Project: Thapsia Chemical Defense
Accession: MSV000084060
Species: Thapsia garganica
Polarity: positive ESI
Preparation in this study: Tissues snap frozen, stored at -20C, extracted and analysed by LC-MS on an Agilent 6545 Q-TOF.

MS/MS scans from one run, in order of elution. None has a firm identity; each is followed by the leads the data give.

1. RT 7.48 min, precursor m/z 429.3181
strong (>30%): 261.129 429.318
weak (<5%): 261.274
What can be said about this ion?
Tentative composition C22H46NaO6+. A better scan would help confirm this.
Peaks:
261.129: C10H22NaO6+
429.318: precursor

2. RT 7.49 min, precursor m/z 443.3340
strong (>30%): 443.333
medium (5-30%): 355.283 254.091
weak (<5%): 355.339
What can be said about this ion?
Tentative composition C23H48NaO6+. A better scan would help confirm this.
Ranked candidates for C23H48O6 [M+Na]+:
0.17 2-[2-[2-[2-(2-tridecoxyethoxy)ethoxy]ethoxy]ethoxy]ethanol, CCCCCCCCCCCCCOCCOCCOCCOCCOCCO
0.83 other

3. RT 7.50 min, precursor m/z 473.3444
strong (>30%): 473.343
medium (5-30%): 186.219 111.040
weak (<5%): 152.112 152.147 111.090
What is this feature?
Tentative composition C24H50NaO7+. A better scan would help confirm this.

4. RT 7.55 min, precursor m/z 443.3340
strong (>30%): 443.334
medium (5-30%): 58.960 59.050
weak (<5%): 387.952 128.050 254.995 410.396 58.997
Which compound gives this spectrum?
Tentative composition C23H48NaO6+. A better scan would help confirm this.

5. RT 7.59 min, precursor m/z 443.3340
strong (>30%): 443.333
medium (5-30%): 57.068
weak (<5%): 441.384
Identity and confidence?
Tentative composition C23H48NaO6+. A better scan would help confirm this.

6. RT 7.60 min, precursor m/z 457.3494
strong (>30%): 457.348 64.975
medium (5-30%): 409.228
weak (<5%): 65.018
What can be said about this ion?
Composition C24H50NaO6+; not identified further. A better scan would help confirm this.

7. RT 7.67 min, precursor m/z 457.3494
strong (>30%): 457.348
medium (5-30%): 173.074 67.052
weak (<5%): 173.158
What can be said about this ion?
Tentative composition C24H50NaO6+. A better scan would help confirm this.

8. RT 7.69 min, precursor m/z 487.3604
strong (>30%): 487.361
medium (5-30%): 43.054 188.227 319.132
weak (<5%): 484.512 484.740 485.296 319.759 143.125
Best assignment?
Tentative composition C25H52NaO7+. A better scan would help confirm this.

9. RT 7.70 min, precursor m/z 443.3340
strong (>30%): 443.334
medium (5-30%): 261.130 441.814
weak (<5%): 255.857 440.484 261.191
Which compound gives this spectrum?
Tentative composition C23H48NaO6+. Likely class: Organooxygen compounds.
Peaks:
261.130: C10H22NaO6+
443.334: precursor
Ranked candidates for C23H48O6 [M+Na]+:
0.28 2-[2-[2-[2-(2-tridecoxyethoxy)ethoxy]ethoxy]ethoxy]ethanol, CCCCCCCCCCCCCOCCOCCOCCOCCOCCO
0.72 other

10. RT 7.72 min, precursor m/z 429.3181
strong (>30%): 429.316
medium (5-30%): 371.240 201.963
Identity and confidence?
Likely formula C22H46O6 ([M+Na]+, ion C22H46NaO6+). Likely class: Organooxygen compounds. A better scan would help confirm this.
Peaks:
371.240: C18H36NaO6+
429.316: precursor
Ranked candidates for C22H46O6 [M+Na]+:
0.18 Laureth-5, CCCCCCCCCCCCOCCOCCOCCOCCOCCO
0.08 CCCCCCCCCCC(C)OCCOCCOCCOCCOCCO
0.04 CCCCCCCCC(C)CCOCCOCCOCCOCCOCCO
0.70 other

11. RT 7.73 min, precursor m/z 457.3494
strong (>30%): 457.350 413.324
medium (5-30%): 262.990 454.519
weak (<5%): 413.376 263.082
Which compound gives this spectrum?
Tentative composition C24H50NaO6+. A better scan would help confirm this.

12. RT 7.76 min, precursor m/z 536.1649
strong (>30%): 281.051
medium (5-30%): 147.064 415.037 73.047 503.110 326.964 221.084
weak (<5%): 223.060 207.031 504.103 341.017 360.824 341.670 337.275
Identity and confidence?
Reads as siloxane background ion.

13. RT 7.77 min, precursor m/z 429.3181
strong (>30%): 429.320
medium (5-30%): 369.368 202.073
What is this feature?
Composition C22H46NaO6+; not identified further. A better scan would help confirm this.

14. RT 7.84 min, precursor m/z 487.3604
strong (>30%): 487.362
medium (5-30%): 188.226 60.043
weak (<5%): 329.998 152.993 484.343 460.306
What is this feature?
Tentative composition C25H52NaO7+. A better scan would help confirm this.

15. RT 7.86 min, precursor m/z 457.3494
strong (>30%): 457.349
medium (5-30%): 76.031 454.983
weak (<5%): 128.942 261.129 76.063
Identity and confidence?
Tentative composition C24H50NaO6+. A better scan would help confirm this.
Peaks:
76.031: C6H4+•
261.129: C10H22NaO6+
457.349: precursor
Ranked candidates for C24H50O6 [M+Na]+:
0.16 CCCCCCCCCCCCCCOCCOCCOCCOCCOCCO
0.84 other

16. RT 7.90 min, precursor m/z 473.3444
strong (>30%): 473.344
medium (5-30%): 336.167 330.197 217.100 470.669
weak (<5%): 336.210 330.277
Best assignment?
Tentative composition C24H50NaO7+. A better scan would help confirm this.

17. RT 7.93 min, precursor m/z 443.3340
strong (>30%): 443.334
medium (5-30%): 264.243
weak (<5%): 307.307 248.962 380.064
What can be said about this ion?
Tentative composition C23H48NaO6+. A better scan would help confirm this.
Ranked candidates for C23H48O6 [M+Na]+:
0.19 2-[2-[2-[2-(2-tridecoxyethoxy)ethoxy]ethoxy]ethoxy]ethanol, CCCCCCCCCCCCCOCCOCCOCCOCCOCCO
0.04 CC(C)CCCCCCCCCCOCCOCCOCCOCCOCCO
0.77 other

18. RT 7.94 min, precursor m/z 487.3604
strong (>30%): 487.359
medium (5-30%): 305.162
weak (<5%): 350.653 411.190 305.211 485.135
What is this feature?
Tentative composition C25H52NaO7+. A better scan would help confirm this.

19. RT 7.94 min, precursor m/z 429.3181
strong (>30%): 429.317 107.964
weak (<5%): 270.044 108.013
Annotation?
Tentative composition C22H46NaO6+. A better scan would help confirm this.

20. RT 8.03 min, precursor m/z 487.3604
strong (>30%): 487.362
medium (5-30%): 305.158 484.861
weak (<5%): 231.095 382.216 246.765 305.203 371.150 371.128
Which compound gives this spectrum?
Tentative composition C25H52NaO7+. A better scan would help confirm this.
Peaks:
305.158: C12H26NaO7+
487.362: precursor
Ranked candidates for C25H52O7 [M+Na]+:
0.34 CCCCCCCCCCCCCOCCOCCOCCOCCOCCOCCO
0.04 CC(C)CCCCCCCCCCOCCOCCOCCOCCOCCOCCO
0.62 other

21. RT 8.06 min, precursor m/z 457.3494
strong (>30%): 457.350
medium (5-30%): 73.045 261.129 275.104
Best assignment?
Tentative composition C24H50NaO6+. A better scan would help confirm this.

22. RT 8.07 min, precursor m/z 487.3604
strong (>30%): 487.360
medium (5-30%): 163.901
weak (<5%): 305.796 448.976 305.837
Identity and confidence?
Tentative composition C25H52NaO7+. A better scan would help confirm this.

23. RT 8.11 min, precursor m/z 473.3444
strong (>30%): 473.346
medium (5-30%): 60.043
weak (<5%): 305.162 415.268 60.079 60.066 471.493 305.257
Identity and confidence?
Tentative composition C24H50NaO7+. A better scan would help confirm this.

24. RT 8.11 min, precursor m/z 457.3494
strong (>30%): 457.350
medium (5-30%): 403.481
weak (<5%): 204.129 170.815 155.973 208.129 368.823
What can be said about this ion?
Tentative composition C24H50NaO6+. A better scan would help confirm this.

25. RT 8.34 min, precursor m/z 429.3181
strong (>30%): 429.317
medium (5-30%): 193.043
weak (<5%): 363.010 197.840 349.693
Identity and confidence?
Tentative composition C22H46NaO6+. A better scan would help confirm this.

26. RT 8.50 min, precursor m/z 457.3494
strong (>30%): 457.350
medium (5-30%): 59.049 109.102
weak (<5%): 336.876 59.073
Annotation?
Tentative composition C24H50NaO6+. A better scan would help confirm this.
Peaks:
59.049: C3H7O+
109.102: C8H13+
457.350: precursor
Ranked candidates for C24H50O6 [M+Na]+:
0.24 CCCCCCCCCCCCCCOCCOCCOCCOCCOCCO
0.76 other

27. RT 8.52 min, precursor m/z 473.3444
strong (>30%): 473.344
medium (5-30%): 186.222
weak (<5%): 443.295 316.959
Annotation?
Tentative composition C24H50NaO7+. A better scan would help confirm this.

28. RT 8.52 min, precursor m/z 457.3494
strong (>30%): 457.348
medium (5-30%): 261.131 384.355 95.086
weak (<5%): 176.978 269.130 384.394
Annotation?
Tentative composition C24H50NaO6+. A better scan would help confirm this.
Peaks:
95.086: C7H11+
261.131: C10H22NaO6+
457.348: precursor
Ranked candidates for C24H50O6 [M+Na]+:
0.24 CCCCCCCCCCCCCCOCCOCCOCCOCCOCCO
0.76 other

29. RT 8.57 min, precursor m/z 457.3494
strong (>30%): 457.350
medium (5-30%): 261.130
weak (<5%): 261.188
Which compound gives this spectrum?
Tentative composition C24H50NaO6+. A better scan would help confirm this.
Peaks:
261.130: C10H22NaO6+
457.350: precursor
Ranked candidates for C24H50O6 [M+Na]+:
0.24 CCCCCCCCCCCCCCOCCOCCOCCOCCOCCO
0.76 other
